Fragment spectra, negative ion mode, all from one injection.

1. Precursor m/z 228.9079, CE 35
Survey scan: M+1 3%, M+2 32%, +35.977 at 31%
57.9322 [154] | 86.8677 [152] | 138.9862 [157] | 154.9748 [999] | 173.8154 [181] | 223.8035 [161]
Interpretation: Likely inorganic or metal-containing ion. RT 3.1 min.

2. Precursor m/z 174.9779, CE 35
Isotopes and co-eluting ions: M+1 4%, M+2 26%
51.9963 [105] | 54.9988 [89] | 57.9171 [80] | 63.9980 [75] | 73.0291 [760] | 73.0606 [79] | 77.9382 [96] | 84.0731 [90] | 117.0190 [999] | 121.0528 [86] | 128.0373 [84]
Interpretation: Composition C3H5NaO5P-; not identified further. This ion alone may not settle the call. Much of the strong signal is not assigned to this ion. RT 3.1 min.

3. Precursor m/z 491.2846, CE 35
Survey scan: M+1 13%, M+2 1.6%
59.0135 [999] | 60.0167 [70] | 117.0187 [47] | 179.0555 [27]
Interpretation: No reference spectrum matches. Formula candidates: C24H43O10- 0.35. RT 3.1 min.

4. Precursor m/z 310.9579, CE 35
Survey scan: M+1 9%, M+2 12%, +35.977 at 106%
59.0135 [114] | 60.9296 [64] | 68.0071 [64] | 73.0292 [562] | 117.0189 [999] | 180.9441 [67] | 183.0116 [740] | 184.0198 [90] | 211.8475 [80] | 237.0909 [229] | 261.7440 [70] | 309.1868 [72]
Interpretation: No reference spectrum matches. No confident formula. RT 3.1 min.

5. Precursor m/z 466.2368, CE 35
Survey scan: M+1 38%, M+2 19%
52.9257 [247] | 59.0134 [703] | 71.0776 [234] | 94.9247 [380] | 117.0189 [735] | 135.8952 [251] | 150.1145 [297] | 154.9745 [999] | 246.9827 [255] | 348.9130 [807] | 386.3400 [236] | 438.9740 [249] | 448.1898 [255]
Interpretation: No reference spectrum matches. No confident formula. RT 3.1 min.

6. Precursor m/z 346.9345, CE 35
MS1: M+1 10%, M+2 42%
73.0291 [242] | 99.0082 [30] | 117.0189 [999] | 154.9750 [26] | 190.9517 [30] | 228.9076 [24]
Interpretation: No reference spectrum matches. Formula candidates: C4H10ClO12P2- 0.09. RT 3.1 min.

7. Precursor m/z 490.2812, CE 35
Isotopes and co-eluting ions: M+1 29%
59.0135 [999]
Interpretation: Ion formula probably C27H40NO7-. RT 3.0 min.
Peaks:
59.0135 = C2H3O2-

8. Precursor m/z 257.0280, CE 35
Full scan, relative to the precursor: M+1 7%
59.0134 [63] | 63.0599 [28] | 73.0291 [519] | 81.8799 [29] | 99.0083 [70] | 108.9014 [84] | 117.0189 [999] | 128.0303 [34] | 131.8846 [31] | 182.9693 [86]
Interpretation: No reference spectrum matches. No confident formula. RT 3.1 min.

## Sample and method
Organism or sample type: Vibrio cholerae
MS platform: Thermo Fusion Orbitrap
Method: hilic neg
Material: bacterial cells
Strain: N16961 background
Sample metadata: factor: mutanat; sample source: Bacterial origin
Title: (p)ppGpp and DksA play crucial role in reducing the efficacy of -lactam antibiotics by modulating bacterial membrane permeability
